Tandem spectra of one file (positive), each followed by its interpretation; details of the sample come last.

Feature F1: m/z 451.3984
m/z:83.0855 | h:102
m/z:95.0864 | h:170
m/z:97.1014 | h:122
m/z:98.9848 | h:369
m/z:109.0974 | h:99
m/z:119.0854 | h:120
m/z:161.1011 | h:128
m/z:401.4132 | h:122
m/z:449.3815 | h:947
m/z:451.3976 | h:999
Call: By mass alone: 119.0854 C9H11+, 97.1014 C7H13+, 95.0864 C7H11+, 83.0855 C6H11+. Retention 533 s.

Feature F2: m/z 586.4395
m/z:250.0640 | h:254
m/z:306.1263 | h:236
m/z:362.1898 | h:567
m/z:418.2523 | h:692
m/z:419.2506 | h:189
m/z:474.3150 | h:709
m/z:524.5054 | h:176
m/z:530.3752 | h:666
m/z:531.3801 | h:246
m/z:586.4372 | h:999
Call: Ion C36H61NO3P+, likely [M+H]+ of C36H60NO3P; structure open. Class: Benzene and substituted derivatives. Confidence 0.79. Retention 527 s.
Possible structures for C36H60NO3P [M+H]+ (probability): 0.11 CCCCN(CCCC)P(=O)(Oc1ccc(C(C)(C)C)cc1C(C)(C)C)Oc1ccc(C(C)(C)C)cc1C(C)(C)C (in silico); 0.03 CC(C)(C)c1cc(C(C)(C)C)c(OP(N)(=O)Oc2c(C(C)(C)C)cc(C(C)(C)C)cc2C(C)(C)C)c(C(C)(C)C)c1 (in silico); 0.86 not listed
Assigned peaks: 362.1898 = C20H29NO3P+; 418.2523 = C24H37NO3P+ (loss of C12H24); 474.3150 = C28H45NO3P+ (loss of C8H16); 530.3752 = C32H53NO3P+ (loss of C4H8); 586.4372 = precursor

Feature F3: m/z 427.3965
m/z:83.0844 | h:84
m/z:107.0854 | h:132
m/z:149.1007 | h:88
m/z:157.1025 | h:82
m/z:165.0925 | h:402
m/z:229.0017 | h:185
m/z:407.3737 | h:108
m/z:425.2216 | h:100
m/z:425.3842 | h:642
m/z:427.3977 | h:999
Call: By mass alone: 107.0854 C8H11+, 83.0844 C6H11+. Retention 535 s.

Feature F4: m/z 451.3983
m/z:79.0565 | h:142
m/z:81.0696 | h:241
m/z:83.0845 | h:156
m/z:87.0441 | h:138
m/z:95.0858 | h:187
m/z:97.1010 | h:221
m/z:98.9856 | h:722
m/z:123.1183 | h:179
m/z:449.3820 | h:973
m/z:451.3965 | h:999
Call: By mass alone: 97.1010 C7H13+, 95.0858 C7H11+, 87.0441 C4H7O2+, 83.0845 C6H11+, 81.0696 C6H9+. Retention 529 s.

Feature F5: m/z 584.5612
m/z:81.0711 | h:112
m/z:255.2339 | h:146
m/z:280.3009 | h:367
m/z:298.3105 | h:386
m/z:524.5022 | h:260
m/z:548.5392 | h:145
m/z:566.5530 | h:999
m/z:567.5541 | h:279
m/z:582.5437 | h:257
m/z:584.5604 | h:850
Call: Tentatively the lipid Cer 36:0;O3 (C36H73NO4, [M+H]+). Confidence 0.52. Retention 534 s.
Assigned peaks: 280.3009 = C19H38N+; 298.3105 = C19H40NO+; 524.5022 = C33H66NO3+ (loss of C3H8O); 548.5392 = C36H70NO2+ (loss of 2 H2O); 566.5530 = C36H72NO3+ (loss of H2O); 584.5604 = precursor

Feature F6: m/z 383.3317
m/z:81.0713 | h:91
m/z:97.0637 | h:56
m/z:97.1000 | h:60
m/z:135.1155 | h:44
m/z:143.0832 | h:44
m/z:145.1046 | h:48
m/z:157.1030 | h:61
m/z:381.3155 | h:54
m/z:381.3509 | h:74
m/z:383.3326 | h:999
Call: Best ion formula, uncertain: C27H43O+. A better scan would help confirm this. Retention 521 s.

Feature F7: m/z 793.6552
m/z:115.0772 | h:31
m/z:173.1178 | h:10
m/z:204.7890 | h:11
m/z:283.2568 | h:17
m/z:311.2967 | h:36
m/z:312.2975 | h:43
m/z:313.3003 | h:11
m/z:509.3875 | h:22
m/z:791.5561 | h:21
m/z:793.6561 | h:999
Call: By mass alone: 173.1178 C9H17O3+. Retention 536 s.

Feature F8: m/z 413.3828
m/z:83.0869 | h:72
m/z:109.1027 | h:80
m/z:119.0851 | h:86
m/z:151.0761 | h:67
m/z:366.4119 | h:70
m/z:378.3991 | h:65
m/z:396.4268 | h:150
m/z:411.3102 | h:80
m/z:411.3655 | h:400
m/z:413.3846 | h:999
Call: By mass alone: 151.0761 C9H11O2+, 119.0851 C9H11+. Retention 522 s.

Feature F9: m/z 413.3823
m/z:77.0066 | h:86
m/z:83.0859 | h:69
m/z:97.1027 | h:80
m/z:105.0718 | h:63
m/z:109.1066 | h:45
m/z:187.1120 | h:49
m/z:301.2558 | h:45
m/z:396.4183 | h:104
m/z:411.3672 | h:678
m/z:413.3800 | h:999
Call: By mass alone: 83.0859 C6H11+. Retention 521 s.

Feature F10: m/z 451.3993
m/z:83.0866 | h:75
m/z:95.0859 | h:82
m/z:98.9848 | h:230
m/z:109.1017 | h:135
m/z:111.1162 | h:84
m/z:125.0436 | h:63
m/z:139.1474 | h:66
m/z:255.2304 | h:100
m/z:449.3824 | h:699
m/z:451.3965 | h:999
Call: By mass alone: 139.1474 C10H19+, 111.1162 C8H15+, 109.1017 C8H13+, 95.0859 C7H11+. Retention 530 s.

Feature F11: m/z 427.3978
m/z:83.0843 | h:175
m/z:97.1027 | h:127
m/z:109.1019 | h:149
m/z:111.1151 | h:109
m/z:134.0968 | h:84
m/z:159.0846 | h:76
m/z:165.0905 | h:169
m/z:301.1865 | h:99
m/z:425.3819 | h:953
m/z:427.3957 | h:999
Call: By mass alone: 134.0968 C9H12N+, 109.1019 C8H13+. Retention 533 s.

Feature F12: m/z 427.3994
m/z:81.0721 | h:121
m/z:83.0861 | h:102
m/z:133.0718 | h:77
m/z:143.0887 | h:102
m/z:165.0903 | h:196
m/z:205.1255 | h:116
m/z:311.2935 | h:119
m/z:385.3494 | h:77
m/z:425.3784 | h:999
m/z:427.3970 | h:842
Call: By mass alone: 83.0861 C6H11+. Retention 530 s.

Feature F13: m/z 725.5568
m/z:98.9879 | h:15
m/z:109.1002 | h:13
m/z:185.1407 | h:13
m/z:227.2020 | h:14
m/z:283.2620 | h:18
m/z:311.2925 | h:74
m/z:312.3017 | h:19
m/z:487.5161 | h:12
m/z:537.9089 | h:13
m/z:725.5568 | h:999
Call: By mass alone: 109.1002 C8H13+. Retention 531 s.

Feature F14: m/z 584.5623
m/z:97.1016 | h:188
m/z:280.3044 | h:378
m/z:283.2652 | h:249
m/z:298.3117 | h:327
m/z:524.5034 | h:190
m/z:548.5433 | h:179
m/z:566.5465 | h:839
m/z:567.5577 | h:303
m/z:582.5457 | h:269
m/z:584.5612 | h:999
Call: Ion C36H74NO4+, likely [M+H]+ of C36H73NO4; structure open. Class: Sphingolipids. Confidence 0.98. Retention 533 s.
Assigned peaks: 97.1016 = C7H13+; 298.3117 = C19H40NO+; 524.5034 = C33H66NO3+ (loss of C3H8O); 566.5465 = C36H72NO3+ (loss of H2O); 584.5612 = precursor

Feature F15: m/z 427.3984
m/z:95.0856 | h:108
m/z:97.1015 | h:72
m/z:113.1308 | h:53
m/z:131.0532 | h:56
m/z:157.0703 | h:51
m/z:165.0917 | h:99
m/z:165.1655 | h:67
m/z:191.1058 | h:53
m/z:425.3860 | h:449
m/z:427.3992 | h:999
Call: By mass alone: 165.0917 C10H13O2+, 97.1015 C7H13+, 95.0856 C7H11+. Retention 533 s.

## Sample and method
Sample origin: Homo sapiens
Mass spectrometer: maXis
Preparation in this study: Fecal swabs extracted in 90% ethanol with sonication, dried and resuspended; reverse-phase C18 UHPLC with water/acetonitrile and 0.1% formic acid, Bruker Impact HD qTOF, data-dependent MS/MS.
Material: feces (swab extract)
Extract: 90% ethanol
Data set: AMG 500 09202016
Accession: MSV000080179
